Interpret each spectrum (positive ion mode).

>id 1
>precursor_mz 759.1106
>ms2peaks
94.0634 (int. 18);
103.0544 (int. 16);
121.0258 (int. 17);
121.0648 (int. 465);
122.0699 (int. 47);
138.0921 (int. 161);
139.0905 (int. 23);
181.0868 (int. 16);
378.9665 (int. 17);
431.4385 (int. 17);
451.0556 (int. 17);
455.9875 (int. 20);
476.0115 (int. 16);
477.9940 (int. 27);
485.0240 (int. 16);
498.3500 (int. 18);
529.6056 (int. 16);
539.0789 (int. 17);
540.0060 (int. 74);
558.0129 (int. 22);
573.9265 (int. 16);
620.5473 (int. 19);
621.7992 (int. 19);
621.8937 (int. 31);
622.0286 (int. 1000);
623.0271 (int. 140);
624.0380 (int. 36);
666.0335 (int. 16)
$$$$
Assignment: Low-mass fragments fit 138.0921 C8H12NO+, 121.0648 C8H9O+. tR 0.4 min.

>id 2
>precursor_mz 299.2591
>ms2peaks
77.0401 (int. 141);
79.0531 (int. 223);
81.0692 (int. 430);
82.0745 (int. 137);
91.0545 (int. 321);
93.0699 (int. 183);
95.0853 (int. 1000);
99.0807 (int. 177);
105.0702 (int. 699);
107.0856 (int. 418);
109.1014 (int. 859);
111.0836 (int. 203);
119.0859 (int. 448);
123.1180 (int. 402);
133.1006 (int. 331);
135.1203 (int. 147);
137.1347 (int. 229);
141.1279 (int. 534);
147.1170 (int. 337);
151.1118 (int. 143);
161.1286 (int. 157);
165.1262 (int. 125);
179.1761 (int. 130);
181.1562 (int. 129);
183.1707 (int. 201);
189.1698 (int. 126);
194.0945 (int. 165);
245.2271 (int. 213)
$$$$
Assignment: Tentatively 10-Oxooctadecanoic acid, CCCCCCCCC(=O)CCCCCCCCC(=O)O (C18H34O3, [M+H]+). Class: Fatty Acyls. tR 4.7 min.
Fragment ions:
  245.2271 = C18H29+ (loss of 3 H2O)
  151.1118 = C10H15O+
  147.1170 = C11H15+
  141.1279 = C9H17O+
  133.1006 = C10H13+
  119.0859 = C9H11+
  109.1014 = C8H13+
  107.0856 = C8H11+
  105.0702 = C8H9+
  99.0807 = C6H11O+
  95.0853 = C7H11+
  93.0699 = C7H9+
  91.0545 = C7H7+
  81.0692 = C6H9+
Candidates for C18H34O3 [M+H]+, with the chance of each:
  10-Oxooctadecanoic acid, CCCCCCCCC(=O)CCCCCCCCC(=O)O, p=60%
  none of these, p=40%

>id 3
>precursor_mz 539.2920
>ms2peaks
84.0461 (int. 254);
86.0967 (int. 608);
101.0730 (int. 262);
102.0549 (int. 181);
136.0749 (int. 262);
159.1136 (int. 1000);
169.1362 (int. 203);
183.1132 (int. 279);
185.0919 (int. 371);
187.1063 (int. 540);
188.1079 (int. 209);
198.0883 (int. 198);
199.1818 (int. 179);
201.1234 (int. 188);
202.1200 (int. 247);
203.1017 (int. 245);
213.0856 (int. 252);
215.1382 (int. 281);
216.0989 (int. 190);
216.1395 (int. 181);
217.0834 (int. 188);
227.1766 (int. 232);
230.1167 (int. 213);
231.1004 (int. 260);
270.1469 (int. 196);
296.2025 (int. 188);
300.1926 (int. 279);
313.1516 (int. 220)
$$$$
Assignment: Low-mass fragments fit 102.0549 C4H8NO2+, 86.0967 C5H12N+. tR 1.9 min.

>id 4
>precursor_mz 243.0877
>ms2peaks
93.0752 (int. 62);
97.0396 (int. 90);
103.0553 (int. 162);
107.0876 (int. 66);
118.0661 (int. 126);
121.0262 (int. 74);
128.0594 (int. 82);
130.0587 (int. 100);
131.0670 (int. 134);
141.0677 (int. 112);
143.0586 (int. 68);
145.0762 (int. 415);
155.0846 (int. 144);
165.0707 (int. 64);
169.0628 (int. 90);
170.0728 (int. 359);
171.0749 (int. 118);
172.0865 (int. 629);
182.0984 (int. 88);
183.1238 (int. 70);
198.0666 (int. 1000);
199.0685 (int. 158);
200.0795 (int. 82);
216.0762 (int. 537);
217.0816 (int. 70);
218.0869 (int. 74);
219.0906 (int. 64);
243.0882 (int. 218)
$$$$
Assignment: [M+H]+ of C12H10N4O2, probably lumichrome, Cc1cc2nc3[nH]c(=O)[nH]c(=O)c3nc2cc1C. Class: Pteridines and derivatives. tR 2.1 min.
Fragment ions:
  243.0882 = C12H11N4O2+ precursor
  216.0762 = C11H10N3O2+ (loss of HCN)
  198.0666 = C11H8N3O+ (loss of CH3NO)
  172.0865 = C10H10N3+ (loss of C2HNO2)
  145.0762 = C9H9N2+ (loss of C3H2N2O2)
  118.0661 = C8H8N+
  97.0396 = C4H5N2O+
Candidates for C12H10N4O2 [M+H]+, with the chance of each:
  lumichrome, Cc1cc2nc3[nH]c(=O)[nH]c(=O)c3nc2cc1C, p=84%
  none of these, p=16%

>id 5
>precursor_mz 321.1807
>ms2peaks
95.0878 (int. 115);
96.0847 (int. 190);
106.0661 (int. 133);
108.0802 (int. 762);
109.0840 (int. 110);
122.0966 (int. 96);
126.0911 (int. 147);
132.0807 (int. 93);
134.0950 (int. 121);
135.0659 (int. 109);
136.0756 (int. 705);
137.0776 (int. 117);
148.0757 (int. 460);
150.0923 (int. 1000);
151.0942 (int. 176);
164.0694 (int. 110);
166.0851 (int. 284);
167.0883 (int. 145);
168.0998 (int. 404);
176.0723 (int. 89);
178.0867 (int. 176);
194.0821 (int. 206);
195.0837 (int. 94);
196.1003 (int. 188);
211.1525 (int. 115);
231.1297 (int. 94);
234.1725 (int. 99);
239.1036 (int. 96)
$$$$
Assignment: Ion formula probably C17H25N2O4+. Another ion of the same compound would help confirm this. tR 2.2 min.
Fragment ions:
  239.1036 = C11H15N2O4+ (loss of C6H10)
  194.0821 = C10H12NO3+
  178.0867 = C10H12NO2+
  150.0923 = C9H12NO+
  148.0757 = C9H10NO+
  136.0756 = C8H10NO+
  135.0659 = C5H11O4+
  132.0807 = C9H10N+
  126.0911 = C7H12NO+
  122.0966 = C8H12N+
  108.0802 = C7H10N+

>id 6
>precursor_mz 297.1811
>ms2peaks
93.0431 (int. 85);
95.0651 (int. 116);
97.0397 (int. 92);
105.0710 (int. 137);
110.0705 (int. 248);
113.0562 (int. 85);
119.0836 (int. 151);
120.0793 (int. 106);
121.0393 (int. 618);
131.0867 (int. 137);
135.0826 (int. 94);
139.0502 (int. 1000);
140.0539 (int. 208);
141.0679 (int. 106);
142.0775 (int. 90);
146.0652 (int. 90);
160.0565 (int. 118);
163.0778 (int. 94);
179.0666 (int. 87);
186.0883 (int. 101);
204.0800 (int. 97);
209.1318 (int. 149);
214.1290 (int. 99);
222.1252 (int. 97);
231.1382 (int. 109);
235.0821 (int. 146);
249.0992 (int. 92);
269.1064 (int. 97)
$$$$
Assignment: Low-mass fragments fit 139.0502 C6H7N2O2+, 110.0705 C5H8N3+, 97.0397 C4H5N2O+. tR 2.0 min.

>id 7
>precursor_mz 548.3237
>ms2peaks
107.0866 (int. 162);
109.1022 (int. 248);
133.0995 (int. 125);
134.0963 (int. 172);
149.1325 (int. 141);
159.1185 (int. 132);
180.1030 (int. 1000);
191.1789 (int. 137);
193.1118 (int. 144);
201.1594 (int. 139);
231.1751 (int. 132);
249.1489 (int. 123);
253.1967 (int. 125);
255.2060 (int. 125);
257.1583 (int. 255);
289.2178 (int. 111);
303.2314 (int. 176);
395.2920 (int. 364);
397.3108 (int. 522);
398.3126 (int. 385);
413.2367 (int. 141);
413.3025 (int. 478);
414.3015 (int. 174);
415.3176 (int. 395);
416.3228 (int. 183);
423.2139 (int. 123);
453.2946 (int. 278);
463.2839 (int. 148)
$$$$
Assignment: Composition C27H50NO8S+; not identified further. This scan alone may not settle the call. tR 2.7 min.

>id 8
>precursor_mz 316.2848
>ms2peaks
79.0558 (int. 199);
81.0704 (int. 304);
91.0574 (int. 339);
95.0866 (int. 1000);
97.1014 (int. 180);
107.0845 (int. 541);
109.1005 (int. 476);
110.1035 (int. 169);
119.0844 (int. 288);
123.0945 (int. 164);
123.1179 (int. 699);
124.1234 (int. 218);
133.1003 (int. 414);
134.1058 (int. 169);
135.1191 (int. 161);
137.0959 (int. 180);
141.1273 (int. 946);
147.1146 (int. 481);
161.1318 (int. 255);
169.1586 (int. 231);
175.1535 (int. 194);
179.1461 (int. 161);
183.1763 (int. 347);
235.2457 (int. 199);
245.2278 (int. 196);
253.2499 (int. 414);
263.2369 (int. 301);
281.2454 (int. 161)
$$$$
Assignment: Ion formula probably C18H38NO3+. Another ion of the same compound would help confirm this. tR 4.7 min.

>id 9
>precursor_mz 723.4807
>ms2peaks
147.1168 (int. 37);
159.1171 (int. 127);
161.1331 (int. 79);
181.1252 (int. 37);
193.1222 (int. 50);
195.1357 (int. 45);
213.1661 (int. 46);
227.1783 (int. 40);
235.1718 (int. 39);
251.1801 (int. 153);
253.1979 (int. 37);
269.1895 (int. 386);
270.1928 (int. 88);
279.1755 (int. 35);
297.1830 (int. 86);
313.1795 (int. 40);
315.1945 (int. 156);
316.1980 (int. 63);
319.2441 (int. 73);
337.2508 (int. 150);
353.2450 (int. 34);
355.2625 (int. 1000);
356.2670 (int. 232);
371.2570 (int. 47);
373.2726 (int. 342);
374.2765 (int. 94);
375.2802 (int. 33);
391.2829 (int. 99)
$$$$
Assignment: Low-mass fragments fit 161.1331 C12H17+, 159.1171 C12H15+. tR 2.5 min.

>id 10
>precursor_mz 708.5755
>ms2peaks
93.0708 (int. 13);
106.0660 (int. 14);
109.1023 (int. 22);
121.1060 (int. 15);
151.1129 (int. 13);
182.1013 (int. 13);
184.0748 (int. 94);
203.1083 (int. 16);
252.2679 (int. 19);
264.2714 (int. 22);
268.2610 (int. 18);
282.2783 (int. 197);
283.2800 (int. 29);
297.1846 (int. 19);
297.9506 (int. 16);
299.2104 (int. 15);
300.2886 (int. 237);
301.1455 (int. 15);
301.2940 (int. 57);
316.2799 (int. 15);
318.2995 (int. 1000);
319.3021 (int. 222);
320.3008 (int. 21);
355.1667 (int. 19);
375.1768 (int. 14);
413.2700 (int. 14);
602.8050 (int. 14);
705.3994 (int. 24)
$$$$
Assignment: Ion formula probably C42H78NO7+. tR 3.0 min.
Fragment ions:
  318.2995 = C18H40NO3+
  300.2886 = C18H38NO2+
  282.2783 = C18H36NO+
  184.0748 = C12H10NO+

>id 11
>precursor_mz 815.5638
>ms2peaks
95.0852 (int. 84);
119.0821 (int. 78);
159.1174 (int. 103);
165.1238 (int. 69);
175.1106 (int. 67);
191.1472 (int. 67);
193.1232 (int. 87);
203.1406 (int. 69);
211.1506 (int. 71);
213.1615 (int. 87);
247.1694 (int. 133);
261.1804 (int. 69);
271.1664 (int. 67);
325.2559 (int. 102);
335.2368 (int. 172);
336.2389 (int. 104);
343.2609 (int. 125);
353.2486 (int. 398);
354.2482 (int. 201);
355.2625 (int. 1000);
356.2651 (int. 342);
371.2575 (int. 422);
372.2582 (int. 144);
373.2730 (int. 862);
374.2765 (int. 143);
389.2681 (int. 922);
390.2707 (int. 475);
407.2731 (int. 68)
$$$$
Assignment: Low-mass fragments fit 159.1174 C12H15+, 95.0852 C7H11+. tR 2.7 min.

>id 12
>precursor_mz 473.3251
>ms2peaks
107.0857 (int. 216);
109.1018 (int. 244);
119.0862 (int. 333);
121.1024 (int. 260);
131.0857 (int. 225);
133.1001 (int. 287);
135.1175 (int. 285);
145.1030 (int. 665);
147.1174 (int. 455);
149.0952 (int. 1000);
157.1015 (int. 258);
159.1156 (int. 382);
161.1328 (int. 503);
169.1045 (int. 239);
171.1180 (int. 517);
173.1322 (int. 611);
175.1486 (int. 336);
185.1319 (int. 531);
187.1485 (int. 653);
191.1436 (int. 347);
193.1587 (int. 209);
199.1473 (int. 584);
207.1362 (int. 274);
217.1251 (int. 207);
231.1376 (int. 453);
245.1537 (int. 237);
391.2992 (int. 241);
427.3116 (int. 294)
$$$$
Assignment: Ion C29H45O5+, likely [M+H]+ of C29H44O5; structure open. tR 2.7 min.
Fragment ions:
  391.2992 = C28H39O+ (loss of CH6O4)
  245.1537 = C16H21O2+
  231.1376 = C15H19O2+
  199.1473 = C15H19+
  193.1587 = C13H21O+
  191.1436 = C13H19O+
  187.1485 = C14H19+
  185.1319 = C14H17+
  175.1486 = C13H19+
  173.1322 = C13H17+
  161.1328 = C12H17+
  157.1015 = C12H13+
  149.0952 = C10H13O+
  147.1174 = C11H15+
  135.1175 = C10H15+
  131.0857 = C10H11+
  119.0862 = C9H11+
  109.1018 = C8H13+
  107.0857 = C8H11+

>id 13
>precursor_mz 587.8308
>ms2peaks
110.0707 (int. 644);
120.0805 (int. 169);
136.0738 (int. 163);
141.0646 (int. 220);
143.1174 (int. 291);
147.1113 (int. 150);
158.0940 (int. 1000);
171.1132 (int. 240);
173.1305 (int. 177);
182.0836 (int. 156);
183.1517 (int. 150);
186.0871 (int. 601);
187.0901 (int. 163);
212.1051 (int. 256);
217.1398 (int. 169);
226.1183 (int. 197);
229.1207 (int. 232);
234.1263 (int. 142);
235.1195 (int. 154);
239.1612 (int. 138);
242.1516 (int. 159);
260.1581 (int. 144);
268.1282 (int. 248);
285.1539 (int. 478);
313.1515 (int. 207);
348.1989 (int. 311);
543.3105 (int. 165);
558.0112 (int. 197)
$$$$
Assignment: Low-mass fragments fit 120.0805 C8H10N+, 110.0707 C5H8N3+. tR 2.0 min.

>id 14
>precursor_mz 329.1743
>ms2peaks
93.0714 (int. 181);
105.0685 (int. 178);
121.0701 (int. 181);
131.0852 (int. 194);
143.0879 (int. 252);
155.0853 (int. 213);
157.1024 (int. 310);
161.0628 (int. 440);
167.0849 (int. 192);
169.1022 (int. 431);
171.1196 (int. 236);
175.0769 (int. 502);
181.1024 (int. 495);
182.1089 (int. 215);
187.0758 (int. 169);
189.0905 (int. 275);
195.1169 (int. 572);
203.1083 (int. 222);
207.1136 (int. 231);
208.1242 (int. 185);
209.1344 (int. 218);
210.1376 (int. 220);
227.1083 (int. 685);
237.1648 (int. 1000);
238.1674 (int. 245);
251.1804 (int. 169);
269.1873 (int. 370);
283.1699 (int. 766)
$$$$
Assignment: Ion C20H25O4+, likely [M+H]+ of C20H24O4; structure open. tR 2.5 min.

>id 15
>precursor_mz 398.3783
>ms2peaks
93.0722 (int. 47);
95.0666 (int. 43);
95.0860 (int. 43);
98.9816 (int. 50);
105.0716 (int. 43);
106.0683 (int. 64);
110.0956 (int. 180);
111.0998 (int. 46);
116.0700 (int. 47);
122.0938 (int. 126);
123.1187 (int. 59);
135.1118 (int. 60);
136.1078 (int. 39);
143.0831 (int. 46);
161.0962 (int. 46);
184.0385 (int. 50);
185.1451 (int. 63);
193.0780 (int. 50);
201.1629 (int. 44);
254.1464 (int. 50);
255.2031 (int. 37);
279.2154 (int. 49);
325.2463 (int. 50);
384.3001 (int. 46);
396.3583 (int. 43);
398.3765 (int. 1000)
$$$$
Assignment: Ion formula probably C28H48N+. This scan alone may not settle the call. tR 5.4 min.

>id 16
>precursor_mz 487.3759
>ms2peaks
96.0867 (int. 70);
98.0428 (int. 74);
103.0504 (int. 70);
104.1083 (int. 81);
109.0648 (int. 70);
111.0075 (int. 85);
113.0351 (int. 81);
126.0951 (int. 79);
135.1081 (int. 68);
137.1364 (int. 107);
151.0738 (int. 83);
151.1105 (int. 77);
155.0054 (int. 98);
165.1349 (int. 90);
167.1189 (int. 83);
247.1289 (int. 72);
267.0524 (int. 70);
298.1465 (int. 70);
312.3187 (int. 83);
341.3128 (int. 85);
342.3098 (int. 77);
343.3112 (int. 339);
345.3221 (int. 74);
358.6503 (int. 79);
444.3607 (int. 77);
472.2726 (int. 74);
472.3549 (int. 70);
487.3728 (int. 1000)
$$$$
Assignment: Low-mass fragments fit 111.0075 C5H3O3+, 109.0648 C7H9O+, 103.0504 C3H7N2O2+. tR 4.2 min.

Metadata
Sample origin: Mus musculus
Mass spectrometer: impact
Run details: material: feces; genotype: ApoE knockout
Project: ApoE-Knockout Mice Hypoxia Antibiotics
